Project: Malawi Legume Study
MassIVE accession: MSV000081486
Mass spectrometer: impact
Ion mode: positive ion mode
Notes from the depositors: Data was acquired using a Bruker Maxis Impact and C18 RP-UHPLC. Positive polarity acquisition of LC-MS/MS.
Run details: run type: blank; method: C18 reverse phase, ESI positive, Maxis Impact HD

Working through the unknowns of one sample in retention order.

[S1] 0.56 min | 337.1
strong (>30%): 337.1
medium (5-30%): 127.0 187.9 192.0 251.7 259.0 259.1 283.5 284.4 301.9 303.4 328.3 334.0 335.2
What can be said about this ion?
Ion formula probably C18H18NaO5+. Another ion of the same compound would help confirm this.

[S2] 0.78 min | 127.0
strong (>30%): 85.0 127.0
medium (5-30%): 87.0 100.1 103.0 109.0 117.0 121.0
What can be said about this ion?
Likely inorganic or metal-containing ion. This scan alone may not settle the call. (p = 0.51)

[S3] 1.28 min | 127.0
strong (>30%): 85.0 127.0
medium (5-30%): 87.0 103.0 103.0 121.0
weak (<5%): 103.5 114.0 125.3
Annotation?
Ion formula probably C6H7O3+. This scan alone may not settle the call.

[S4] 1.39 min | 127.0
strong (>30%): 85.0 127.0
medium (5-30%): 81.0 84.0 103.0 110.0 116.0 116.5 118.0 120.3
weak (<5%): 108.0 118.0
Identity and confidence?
Ion formula probably C6H7O3+. This scan alone may not settle the call.

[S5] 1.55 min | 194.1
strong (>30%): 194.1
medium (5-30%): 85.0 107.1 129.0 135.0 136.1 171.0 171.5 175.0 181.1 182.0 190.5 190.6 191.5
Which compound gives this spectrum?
Composition C11H16NO2+; not identified further. This scan alone may not settle the call.

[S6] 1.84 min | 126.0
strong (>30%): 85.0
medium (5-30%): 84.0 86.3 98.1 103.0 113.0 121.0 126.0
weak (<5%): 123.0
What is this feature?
Likely inorganic or metal-containing ion. This scan alone may not settle the call. (p = 0.53)

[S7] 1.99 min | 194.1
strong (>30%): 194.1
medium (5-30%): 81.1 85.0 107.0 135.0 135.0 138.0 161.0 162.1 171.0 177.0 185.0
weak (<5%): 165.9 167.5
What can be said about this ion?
Ion formula probably C11H16NO2+. This scan alone may not settle the call.

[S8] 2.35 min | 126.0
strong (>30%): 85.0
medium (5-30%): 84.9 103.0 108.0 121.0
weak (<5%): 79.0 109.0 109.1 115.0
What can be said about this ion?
Probably not a sample metabolite as such: calcium adduct ion, CaC3H4NO2+. This scan alone may not settle the call. (p = 0.63)

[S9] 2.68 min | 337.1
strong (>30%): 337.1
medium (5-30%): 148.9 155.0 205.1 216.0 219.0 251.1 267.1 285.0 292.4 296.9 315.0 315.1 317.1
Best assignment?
Composition C18H18NaO5+; not identified further. Another ion of the same compound would help confirm this.

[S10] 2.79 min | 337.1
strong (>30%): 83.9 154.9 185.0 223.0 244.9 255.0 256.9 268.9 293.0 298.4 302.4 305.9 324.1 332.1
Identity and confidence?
Ion formula probably C18H18KO4+. Another ion of the same compound would help confirm this.

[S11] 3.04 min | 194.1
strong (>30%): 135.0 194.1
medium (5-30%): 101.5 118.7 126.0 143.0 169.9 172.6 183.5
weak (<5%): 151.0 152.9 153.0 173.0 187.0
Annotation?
Ion formula probably C11H16NO2+. This scan alone may not settle the call.

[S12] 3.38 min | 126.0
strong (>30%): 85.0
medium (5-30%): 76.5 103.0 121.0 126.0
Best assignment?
Probably not a sample metabolite as such: iron adduct ion, FeC3H6N2+. This scan alone may not settle the call. (p = 0.78)

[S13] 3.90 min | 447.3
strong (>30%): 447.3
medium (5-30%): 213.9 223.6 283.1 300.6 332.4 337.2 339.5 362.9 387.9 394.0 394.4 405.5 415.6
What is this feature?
Ion formula probably C21H44NaO8+. Another ion of the same compound would help confirm this.

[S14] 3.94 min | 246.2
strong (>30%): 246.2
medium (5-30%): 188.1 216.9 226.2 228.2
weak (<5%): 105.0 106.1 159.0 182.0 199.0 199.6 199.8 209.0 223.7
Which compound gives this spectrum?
Composition C14H32NO2+; not identified further. This scan alone may not settle the call.

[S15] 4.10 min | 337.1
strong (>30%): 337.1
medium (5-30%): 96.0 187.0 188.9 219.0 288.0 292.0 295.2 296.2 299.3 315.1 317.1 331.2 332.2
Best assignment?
Ion formula probably C27H13+. Possibly formed in the source.

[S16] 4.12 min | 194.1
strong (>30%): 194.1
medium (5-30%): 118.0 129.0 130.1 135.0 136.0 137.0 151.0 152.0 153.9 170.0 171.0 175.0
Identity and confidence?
Ion formula probably C11H16NO2+. This scan alone may not settle the call.

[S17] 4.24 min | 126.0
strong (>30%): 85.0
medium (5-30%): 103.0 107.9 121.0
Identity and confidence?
Likely inorganic or metal-containing ion. This scan alone may not settle the call. (p = 0.59)

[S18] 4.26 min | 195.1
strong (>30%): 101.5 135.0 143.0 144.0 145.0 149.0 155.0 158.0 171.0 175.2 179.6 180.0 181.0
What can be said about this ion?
Ion formula probably C11H15O3+. This scan alone may not settle the call.

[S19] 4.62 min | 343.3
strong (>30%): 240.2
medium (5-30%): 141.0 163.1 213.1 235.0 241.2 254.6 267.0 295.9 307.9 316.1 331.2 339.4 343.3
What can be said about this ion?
Composition C19H39N2O3+; not identified further. This scan alone may not settle the call. (p = 0.91)

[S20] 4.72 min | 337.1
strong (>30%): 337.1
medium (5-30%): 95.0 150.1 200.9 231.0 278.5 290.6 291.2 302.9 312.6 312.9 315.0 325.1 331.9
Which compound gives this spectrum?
Ion formula probably C18H18NaO5+. Another ion of the same compound would help confirm this.

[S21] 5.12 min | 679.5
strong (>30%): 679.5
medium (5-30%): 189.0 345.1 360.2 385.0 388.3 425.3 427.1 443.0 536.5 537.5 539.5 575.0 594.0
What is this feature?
Ion formula probably C33H68NaO12+. Another ion of the same compound would help confirm this.

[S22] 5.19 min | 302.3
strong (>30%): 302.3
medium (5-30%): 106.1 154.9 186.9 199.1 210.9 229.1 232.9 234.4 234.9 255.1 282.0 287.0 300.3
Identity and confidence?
Ion formula probably C18H40NO2+. This scan alone may not settle the call.

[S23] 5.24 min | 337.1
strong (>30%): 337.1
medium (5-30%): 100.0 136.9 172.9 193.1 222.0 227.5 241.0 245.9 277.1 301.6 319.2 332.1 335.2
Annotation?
Composition C20H17O5+; not identified further. This scan alone may not settle the call.

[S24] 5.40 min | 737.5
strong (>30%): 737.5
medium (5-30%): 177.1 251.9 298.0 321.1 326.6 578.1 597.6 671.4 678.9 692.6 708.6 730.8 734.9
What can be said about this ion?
Composition C36H74NaO13+; not identified further. Another ion of the same compound would help confirm this.

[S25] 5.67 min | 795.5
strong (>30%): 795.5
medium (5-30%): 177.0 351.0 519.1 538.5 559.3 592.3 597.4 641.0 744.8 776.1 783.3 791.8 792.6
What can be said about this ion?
Composition C39H80NaO14+; not identified further. Another ion of the same compound would help confirm this.

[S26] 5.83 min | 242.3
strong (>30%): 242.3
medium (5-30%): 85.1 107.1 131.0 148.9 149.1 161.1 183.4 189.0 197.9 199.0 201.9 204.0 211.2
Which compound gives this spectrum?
Ion formula probably C16H36N+. This scan alone may not settle the call.

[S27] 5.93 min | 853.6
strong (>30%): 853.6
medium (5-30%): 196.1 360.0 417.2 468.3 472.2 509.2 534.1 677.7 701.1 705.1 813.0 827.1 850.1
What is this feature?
Composition C42H86NaO15+; not identified further. Another ion of the same compound would help confirm this.

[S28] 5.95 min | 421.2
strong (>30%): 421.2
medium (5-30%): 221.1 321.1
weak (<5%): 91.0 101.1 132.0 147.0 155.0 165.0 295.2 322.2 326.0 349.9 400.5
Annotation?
Composition C18H39NaO7P+; not identified further. This scan alone may not settle the call.

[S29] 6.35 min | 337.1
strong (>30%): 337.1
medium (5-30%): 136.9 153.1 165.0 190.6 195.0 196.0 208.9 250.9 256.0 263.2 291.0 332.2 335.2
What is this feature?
Ion formula probably C18H18NaO5+. Another ion of the same compound would help confirm this.
